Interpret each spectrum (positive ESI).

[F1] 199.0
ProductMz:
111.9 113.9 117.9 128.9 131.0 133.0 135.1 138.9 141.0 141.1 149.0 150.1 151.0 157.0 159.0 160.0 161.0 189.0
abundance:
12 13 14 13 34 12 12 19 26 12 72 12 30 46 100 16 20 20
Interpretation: Reads as inorganic or metal-containing ion. (p = 0.65). tR 30.4 min.

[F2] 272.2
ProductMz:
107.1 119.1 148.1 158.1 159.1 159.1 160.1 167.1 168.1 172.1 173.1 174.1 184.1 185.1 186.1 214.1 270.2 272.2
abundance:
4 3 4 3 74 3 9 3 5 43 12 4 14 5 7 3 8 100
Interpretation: Tentatively 2-Nonylquinolin-4(1h)-One, CCCCCCCCCc1cc(=O)c2ccccc2[nH]1 (C18H25NO, [M+H]+). (p = 0.62). tR 30.6 min.
Candidates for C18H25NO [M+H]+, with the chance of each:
  2-Nonylquinolin-4(1h)-One, CCCCCCCCCc1cc(=O)c2ccccc2[nH]1 0.62
  3-methyl-2-octyl-1H-quinolin-4-one, CCCCCCCCc1[nH]c2ccccc2c(=O)c1C 0.04
  something else 0.34

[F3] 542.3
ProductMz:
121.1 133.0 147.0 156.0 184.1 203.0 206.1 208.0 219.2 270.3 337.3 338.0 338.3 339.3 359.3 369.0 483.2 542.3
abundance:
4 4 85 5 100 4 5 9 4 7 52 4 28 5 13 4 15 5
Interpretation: Best ion formula, uncertain: C26H50NNaO7P+. This scan alone may not settle the call. (p = 0.84). tR 31.7 min.

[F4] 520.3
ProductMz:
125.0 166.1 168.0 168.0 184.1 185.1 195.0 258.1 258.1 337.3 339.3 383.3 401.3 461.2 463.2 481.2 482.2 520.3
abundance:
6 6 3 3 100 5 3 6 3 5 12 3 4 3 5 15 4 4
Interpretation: Best ion formula, uncertain: C26H51NO7P+. (p = 0.56). tR 32.0 min.

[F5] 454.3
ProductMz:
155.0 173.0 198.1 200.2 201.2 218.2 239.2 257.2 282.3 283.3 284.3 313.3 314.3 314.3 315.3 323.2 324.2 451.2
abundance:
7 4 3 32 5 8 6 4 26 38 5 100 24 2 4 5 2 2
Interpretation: Probably LPE 16:0, C21H44NO7P, as [M+H]+. This scan alone may not settle the call. (p = 0.76). tR 33.4 min.

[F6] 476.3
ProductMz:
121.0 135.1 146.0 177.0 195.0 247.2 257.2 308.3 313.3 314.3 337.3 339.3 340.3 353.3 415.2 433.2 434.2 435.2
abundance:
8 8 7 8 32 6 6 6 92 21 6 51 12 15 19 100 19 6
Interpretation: Best ion formula, uncertain: C21H44NNaO7P+. tR 33.7 min.

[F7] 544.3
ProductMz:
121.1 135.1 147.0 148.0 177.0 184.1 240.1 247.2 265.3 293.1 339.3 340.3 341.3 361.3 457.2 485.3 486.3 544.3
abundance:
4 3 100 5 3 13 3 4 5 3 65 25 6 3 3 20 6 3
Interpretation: Best ion formula, uncertain: C28H51NO7P+. tR 33.9 min.

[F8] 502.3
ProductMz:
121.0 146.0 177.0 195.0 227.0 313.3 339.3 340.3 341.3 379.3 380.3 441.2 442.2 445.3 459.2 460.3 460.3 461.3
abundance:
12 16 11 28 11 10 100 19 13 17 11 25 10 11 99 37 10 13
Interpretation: Likely formula C23H46NO7P ([M+Na]+, ion C23H46NNaO7P+). (p = 0.92). tR 34.2 min.

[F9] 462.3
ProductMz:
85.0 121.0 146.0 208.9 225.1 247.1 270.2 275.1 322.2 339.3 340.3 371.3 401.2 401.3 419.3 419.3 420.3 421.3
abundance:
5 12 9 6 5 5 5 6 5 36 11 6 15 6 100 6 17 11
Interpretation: The ion is C23H45NO6P+. Another ion of the same compound would help confirm this. tR 34.5 min.

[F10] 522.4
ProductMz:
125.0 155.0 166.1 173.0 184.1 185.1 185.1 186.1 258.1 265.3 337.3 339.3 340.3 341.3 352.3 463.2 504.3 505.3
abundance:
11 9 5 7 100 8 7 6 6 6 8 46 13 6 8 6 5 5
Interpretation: Best ion formula, uncertain: C26H53NO7P+. (p = 0.56). tR 35.1 min.

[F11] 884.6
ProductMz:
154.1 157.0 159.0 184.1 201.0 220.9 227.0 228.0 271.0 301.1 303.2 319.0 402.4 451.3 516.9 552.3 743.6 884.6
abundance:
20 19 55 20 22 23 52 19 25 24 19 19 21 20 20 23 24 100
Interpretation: The ion is C46H87NNaO13+. Another ion of the same compound would help confirm this. tR 35.9 min.

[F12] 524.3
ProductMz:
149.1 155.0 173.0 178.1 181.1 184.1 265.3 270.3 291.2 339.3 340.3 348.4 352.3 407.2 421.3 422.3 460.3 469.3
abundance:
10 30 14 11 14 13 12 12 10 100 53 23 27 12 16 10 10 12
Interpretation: Tentatively the lipid LPS 18:1 (C24H46NO9P, [M+H]+). tR 36.0 min.

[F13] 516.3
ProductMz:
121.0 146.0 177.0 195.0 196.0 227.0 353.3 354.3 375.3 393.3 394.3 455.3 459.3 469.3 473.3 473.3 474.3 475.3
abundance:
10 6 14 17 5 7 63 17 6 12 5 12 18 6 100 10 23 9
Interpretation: Tentatively the lipid LPE 19:1 (C24H48NO7P, [M+Na]+). (p = 0.53). tR 36.8 min.

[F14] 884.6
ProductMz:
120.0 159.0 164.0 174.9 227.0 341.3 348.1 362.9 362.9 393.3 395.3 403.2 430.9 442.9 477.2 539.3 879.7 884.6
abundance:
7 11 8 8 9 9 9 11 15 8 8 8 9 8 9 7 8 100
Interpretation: The ion is C46H87NNaO13+. Another ion of the same compound would help confirm this. tR 36.8 min.

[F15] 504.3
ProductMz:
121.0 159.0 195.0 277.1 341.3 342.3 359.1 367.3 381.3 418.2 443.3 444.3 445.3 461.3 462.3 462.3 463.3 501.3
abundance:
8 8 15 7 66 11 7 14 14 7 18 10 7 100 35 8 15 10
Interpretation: Best ion formula, uncertain: C25H47NO7P+. tR 37.7 min.

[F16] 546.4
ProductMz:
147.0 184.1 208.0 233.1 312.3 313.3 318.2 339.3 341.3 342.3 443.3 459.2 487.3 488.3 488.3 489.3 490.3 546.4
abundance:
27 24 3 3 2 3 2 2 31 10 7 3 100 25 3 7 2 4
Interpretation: Tentatively the lipid LPC 18:0 (C26H54NO7P, [M+Na]+). (p = 0.56). tR 37.8 min.

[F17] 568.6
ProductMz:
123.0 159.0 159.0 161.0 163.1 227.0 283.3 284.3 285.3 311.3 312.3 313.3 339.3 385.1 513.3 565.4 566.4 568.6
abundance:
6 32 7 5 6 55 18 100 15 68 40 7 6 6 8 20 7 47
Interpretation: The ion is C36H74NO3+. This scan alone may not settle the call. tR 39.4 min.

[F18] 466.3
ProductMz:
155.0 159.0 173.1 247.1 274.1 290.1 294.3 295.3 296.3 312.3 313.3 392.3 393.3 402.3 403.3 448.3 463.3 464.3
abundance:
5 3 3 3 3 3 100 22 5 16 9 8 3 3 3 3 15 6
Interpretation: Likely formula C23H48NO6P ([M+H]+, ion C23H49NO6P+). This scan alone may not settle the call. (p = 0.91). tR 39.4 min.
Candidates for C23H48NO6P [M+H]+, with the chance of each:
  CCCCCCCCC=CCCCCCCCCNCCOP(=O)(O)OCC(O)CO (in silico) 0.08
  something else 0.92

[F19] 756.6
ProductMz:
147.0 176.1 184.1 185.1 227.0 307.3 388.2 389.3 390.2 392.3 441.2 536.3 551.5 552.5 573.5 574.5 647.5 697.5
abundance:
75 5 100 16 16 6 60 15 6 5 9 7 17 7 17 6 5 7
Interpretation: Likely formula C42H79NO8P ([M]+, ion C42H79NO8P+). (p = 0.76). tR 39.7 min.

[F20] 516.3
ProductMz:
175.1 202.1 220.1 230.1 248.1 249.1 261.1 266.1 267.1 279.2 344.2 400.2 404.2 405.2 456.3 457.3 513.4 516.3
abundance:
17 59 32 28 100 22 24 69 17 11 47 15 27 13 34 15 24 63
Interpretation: Likely formula C28H47NO6 ([M+Na]+, ion C28H47NNaO6+). This scan alone may not settle the call. (p = 0.85). tR 42.6 min.

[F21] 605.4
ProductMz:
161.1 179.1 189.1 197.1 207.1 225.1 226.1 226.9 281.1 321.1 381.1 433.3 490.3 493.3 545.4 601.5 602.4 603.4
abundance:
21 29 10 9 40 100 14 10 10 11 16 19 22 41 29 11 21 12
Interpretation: Best ion formula, uncertain: C33H58NaO8+. (p = 0.63). tR 43.2 min.

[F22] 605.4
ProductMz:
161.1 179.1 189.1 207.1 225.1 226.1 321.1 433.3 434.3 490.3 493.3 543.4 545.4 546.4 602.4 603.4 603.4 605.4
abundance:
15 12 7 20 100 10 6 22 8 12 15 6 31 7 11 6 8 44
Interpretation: Best ion formula, uncertain: C33H58NaO8+. (p = 0.58). tR 43.8 min.

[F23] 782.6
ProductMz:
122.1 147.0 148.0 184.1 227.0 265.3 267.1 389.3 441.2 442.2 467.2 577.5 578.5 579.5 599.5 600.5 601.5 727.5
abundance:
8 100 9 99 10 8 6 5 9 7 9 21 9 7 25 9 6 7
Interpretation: Best ion formula, uncertain: C42H82NNaO8P+. (p = 0.61). tR 45.7 min.

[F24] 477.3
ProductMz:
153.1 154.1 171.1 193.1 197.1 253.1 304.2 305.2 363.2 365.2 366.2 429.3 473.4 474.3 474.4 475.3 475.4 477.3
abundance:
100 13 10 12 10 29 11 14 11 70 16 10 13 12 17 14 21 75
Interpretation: Best ion formula, uncertain: C26H46NaO6+. This scan alone may not settle the call. tR 48.2 min.

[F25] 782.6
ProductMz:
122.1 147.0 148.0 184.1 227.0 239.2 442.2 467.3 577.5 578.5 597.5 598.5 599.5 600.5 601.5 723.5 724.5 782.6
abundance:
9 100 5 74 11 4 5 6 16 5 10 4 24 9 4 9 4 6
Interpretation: Best ion formula, uncertain: C44H81NO8P+. This scan alone may not settle the call. tR 48.3 min.

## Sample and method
Organism or sample type: Homo sapiens
Instrument: maXis
Preparation in this study: Sputum collected in liquid nitrogen dewar; extracted with ethyl acetate and methanol; 1 hour HPLC run on maXis QTOF.
This injection: method: maXis, HPLC 1 hour; clinical group: cystic fibrosis; material: sputum
Project: HPLC CF Sputa Ex v St May 2014 maxis
MassIVE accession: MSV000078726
